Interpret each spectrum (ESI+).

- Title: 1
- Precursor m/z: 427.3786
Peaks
{265.2527, 100%}
{145.1219, 59%} [C8H17O2+]
{127.1111, 28%} [C8H15O+]
{247.2417, 25%}
{163.1326, 19%} [C8H19O3+]
{95.0851, 16%} [C7H11+]
{135.1171, 15%}
{266.2577, 15%}
{83.0845, 14%} [C6H11+]
{97.1007, 12%} [C7H13+]
END
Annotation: Likely formula C26H50O4 ([M+H]+, ion C26H51O4+). Likely class: Fatty Acyls. Estimated probability 0.98. It comes off at 483 s.
Structure candidates for C26H50O4 [M+H]+, most likely first: 0.19 FAHFA 26:0, CCCCCCCCCC(CCCCCCCC(=O)O)OC(=O)CCCCCCC | 0.16 12-octanoyloxyoctadecanoic acid, CCCCCCCC(=O)OC(CCCCCC)CCCCCCCCCCC(=O)O | 0.65 something else

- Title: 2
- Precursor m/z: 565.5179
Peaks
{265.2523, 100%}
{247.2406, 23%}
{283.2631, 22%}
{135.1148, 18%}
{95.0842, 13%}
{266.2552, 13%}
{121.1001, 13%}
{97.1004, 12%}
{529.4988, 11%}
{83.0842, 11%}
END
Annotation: The ion is C36H69O4+. This scan alone may not settle the call. It comes off at 486 s.

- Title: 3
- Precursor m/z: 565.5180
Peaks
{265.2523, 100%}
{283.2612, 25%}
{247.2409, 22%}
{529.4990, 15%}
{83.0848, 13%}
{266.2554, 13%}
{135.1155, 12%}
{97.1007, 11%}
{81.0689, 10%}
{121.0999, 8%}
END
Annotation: The ion is C36H69O4+. It comes off at 489 s.

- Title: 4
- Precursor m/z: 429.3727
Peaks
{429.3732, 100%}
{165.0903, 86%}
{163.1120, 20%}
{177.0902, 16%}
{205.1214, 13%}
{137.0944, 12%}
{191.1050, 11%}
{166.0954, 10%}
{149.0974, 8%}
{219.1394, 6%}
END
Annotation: Candidate ion formulas, none certain: C29H49O2+, score 0.78. Under C29H49O2+: main product ions: 205.1214 C13H17O2+, 191.1050 C12H15O2+, 177.0902 C11H13O2+, 165.0903 C10H13O2+, 137.0944 C9H13O+. It comes off at 509 s.

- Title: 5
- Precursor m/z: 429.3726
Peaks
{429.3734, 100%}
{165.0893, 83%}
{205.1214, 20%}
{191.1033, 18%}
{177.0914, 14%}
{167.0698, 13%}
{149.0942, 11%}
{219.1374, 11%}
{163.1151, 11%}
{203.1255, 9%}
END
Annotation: Candidate ion formulas, none certain: C29H49O2+, score 0.72. Under C29H49O2+: main product ions: 219.1374 C14H19O2+, 205.1214 C13H17O2+, 165.0893 C10H13O2+, 149.0942 C10H13O+. It comes off at 511 s.

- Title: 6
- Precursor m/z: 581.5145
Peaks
{263.2373, 100%}
{97.1000, 46%} [C7H13+]
{283.2635, 45%}
{83.0849, 44%} [C6H11+]
{95.0846, 41%} [C7H11+]
{245.2251, 39%} [C18H29+]
{299.2570, 37%} [C18H35O3+]
{147.1161, 24%} [C11H15+]
{111.1178, 24%}
{281.2478, 24%}
END
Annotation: Ion formula probably C36H69O5+. Estimated probability 0.72. It comes off at 516 s.
Structure candidates for C36H68O5 [M+H]+, most likely first: 0.16 12-(12-hydroxyoctadecanoyloxy)octadec-9-enoic acid, CCCCCCC(O)CCCCCCCCCCC(=O)OC(CC=CCCCCCCCC(=O)O)CCCCCC | 0.07 [(Z,12R)-12-hydroxyoctadec-9-enoyl] 12-hydroxyoctadecanoate, CCCCCCC(O)CC=CCCCCCCCC(=O)OC(=O)CCCCCCCCCCC(O)CCCCCC | 0.77 something else

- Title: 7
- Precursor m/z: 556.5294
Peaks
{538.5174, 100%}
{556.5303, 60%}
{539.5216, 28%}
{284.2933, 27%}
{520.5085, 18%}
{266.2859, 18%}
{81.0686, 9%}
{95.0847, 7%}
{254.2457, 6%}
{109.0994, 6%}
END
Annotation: Candidate ion formulas, none certain: C34H70NO4+, score 0.95. The first would be C34H69NO4 as [M+H]+. Under C34H70NO4+: assigned ions: 538.5174 C34H68NO3+, 284.2933 C18H38NO+, 254.2457 C16H32NO+, 95.0847 C7H11+, 81.0686 C6H9+. Neutral losses: H2O to 538.5174. It comes off at 531 s.

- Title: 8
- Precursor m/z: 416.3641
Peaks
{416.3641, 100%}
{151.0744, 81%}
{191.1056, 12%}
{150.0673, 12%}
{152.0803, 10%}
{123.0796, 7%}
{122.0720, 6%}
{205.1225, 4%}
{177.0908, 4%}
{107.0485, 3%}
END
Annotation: Candidate ion formulas, none certain: C24H51NO2P+, score 0.09. By mass alone: 123.0796 C8H11O+. It comes off at 533 s.

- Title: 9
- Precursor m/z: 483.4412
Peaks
{265.2520, 100%} [C18H33O+]
{201.1844, 36%} [C12H25O2+]
{247.2416, 27%} [C18H31+]
{183.1741, 23%} [C12H23O+]
{219.1956, 20%}
{95.0848, 16%} [C7H11+]
{447.4207, 15%}
{283.2639, 13%}
{97.1008, 12%} [C7H13+]
{266.2555, 12%}
END
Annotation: [M+H]+ of C30H58O4; a weak lead is 12-dodecanoyloxyoctadecanoic acid, CCCCCCCCCCCC(=O)OC(CCCCCC)CCCCCCCCCCC(=O)O or something close to it. Likely class: Fatty Acyls. Estimated probability 0.52. It comes off at 542 s.
Structure candidates for C30H58O4 [M+H]+, most likely first: 0.10 FAHFA 30:0, CCCCCCCCCCCC(=O)OC(CCCCCCCCC)CCCCCCCC(=O)O | 0.10 12-dodecanoyloxyoctadecanoic acid, CCCCCCCCCCCC(=O)OC(CCCCCC)CCCCCCCCCCC(=O)O | 0.04 10-dodecanoyloxyoctadecanoic acid, CCCCCCCCCCCC(=O)OC(CCCCCCCC)CCCCCCCCC(=O)O | 0.76 something else

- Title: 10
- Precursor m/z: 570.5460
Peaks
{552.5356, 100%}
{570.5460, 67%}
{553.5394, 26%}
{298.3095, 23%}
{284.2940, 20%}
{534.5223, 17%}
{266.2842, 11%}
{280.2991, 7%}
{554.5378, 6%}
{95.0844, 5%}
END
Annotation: Neutral losses: 2 H2O to 534.5223. By mass alone: 95.0844 C7H11+. It comes off at 542 s.

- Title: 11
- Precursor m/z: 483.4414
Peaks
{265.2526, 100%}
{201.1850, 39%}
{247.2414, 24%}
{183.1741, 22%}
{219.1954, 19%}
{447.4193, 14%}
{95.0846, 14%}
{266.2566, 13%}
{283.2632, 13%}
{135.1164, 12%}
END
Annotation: The ion is C30H59O4+. This scan alone may not settle the call. It comes off at 544 s.

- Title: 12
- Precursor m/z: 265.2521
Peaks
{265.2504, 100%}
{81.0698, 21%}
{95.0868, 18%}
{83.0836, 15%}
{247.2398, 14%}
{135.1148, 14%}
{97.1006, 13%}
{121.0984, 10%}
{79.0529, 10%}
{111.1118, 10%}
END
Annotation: The ion is C18H33O+. Possibly formed in the source. It comes off at 544 s.

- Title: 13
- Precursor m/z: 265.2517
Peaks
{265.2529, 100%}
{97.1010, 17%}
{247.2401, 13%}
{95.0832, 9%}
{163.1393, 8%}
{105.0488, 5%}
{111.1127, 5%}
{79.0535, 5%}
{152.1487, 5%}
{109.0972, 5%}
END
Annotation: Neutral losses: H2O to 247.2401. By mass alone: 97.1010 C7H13+, 79.0535 C6H7+. It comes off at 545 s.

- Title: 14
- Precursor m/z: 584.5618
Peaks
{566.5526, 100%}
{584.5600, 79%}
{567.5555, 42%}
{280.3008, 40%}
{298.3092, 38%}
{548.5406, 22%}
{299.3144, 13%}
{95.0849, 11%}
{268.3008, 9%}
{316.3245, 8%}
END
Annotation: The ion is C36H74NO4+. This scan alone may not settle the call. It comes off at 556 s.

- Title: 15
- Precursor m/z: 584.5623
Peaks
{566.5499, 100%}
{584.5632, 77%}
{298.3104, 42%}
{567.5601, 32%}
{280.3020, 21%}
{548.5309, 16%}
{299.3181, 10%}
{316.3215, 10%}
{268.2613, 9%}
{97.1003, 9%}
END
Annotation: Neutral losses: H2O to 566.5499. By mass alone: 97.1003 C7H13+. It comes off at 557 s.

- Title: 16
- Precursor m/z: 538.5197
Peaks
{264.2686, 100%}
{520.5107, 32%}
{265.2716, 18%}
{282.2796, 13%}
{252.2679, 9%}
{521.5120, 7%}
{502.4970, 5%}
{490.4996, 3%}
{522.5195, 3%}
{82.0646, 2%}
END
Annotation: The ion is C34H68NO3+. This scan alone may not settle the call. It comes off at 558 s.

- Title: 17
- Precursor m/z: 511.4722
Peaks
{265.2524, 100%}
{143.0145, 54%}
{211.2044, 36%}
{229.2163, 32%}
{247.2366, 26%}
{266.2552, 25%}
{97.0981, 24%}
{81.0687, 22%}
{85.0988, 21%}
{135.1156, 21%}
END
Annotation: By mass alone: 135.1156 C10H15+, 81.0687 C6H9+. It comes off at 572 s.

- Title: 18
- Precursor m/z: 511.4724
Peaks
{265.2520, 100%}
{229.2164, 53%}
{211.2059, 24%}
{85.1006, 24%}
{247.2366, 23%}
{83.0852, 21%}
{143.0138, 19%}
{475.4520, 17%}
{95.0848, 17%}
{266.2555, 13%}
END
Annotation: By mass alone: 95.0848 C7H11+, 85.1006 C6H13+, 83.0852 C6H11+. It comes off at 573 s.

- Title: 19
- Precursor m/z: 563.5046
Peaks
{263.2375, 100%}
{97.1010, 57%} [C7H13+]
{83.0853, 49%} [C6H11+]
{245.2242, 44%} [C18H29+]
{265.2539, 44%}
{111.1159, 35%} [C8H15+]
{95.0854, 31%} [C7H11+]
{107.0851, 29%} [C8H11+]
{548.5386, 29%}
{121.1001, 28%} [C9H13+]
END
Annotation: The ion is C36H67O4+. Likely class: Fatty Acyls. Estimated probability 1.00. It comes off at 576 s.

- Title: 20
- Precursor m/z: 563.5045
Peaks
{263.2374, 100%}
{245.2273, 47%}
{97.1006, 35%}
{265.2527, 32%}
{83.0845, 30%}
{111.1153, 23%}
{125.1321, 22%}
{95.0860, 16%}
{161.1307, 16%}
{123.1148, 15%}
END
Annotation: Ion formula probably C36H67O4+. This scan alone may not settle the call. It comes off at 577 s.

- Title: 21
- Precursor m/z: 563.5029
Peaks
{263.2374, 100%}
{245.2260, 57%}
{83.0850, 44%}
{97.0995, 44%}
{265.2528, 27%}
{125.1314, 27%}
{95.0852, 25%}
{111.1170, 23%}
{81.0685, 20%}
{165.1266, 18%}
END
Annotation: Ion formula probably C36H67O4+. This scan alone may not settle the call. It comes off at 578 s.

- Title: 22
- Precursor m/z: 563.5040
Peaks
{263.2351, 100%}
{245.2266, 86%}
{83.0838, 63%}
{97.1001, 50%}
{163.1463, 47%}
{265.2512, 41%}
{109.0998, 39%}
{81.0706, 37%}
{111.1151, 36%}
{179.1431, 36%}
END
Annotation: Ion formula probably C36H67O4+. This scan alone may not settle the call. It comes off at 579 s.

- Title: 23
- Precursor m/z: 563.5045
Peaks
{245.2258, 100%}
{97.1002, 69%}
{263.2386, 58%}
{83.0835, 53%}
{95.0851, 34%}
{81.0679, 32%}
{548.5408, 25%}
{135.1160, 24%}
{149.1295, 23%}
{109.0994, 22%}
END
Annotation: Ion formula probably C36H67O4+. This scan alone may not settle the call. It comes off at 580 s.

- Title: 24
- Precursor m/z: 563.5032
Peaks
{263.2358, 100%} [C18H31O+]
{245.2242, 95%} [C18H29+]
{97.1008, 83%} [C7H13+]
{81.0687, 53%} [C6H9+]
{121.0986, 41%}
{283.2605, 39%} [C18H35O2+]
{265.2521, 38%}
{123.1143, 36%}
{83.0856, 35%} [C6H11+]
{109.0992, 31%}
END
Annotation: Ion formula probably C36H67O4+. Estimated probability 0.79. It comes off at 580 s.

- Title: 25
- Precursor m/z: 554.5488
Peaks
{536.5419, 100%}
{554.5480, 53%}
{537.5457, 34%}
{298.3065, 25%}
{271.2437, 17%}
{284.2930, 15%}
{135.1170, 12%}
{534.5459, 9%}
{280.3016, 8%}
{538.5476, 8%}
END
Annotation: Ion formula probably C35H72NO3+. It comes off at 582 s.

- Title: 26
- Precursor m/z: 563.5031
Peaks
{263.2351, 100%} [C18H31O+]
{245.2236, 76%} [C18H29+]
{97.1006, 55%} [C7H13+]
{81.0682, 49%}
{95.0843, 44%} [C7H11+]
{83.0840, 41%} [C6H11+]
{111.1169, 30%} [C8H15+]
{135.1178, 29%}
{163.1463, 29%} [C12H19+]
{121.1004, 29%} [C9H13+]
END
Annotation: Ion formula probably C36H67O4+. Estimated probability 0.87. It comes off at 583 s.

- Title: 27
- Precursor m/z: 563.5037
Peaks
{263.2356, 100%} [C18H31O+]
{245.2248, 68%} [C18H29+]
{265.2535, 48%}
{83.0845, 38%} [C6H11+]
{95.0842, 33%} [C7H11+]
{179.1421, 32%} [C12H19O+]
{175.1511, 29%}
{111.1165, 28%} [C8H15+]
{139.1084, 28%}
{81.0688, 24%} [C6H9+]
END
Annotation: Ion formula probably C36H67O4+. This scan alone may not settle the call. Estimated probability 0.85. It comes off at 583 s.

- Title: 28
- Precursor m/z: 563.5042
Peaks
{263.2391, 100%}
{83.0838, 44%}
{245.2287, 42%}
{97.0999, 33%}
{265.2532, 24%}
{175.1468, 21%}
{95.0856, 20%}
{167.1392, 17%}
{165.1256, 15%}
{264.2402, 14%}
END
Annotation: Ion formula probably C36H67O4+. This scan alone may not settle the call. It comes off at 585 s.

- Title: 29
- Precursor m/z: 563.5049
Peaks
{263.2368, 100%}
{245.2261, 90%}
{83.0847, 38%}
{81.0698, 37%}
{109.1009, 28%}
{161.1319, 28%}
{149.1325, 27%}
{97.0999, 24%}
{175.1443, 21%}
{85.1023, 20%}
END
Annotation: Ion formula probably C36H67O4+. This scan alone may not settle the call. It comes off at 585 s.

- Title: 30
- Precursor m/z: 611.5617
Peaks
{311.2938, 100%} [C20H39O2+]
{283.2633, 54%}
{265.2512, 40%} [C18H33O+]
{299.2560, 26%} [C18H35O3+]
{247.2401, 17%} [C18H31+]
{266.2580, 14%}
{312.2990, 14%}
{97.1006, 8%} [C7H13+]
{121.0994, 6%} [C9H13+]
{300.2641, 6%}
END
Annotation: Ion formula probably C38H75O5+. Estimated probability 0.58. It comes off at 588 s.

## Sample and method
Organism: Homo sapiens
Acquired on: maXis
Study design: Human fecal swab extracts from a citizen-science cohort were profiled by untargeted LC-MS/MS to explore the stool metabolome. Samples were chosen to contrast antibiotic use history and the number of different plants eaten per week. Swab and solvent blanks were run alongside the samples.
Extract: 90% ethanol
Material: feces (swab extract)
Dataset: AMG 500 09202016
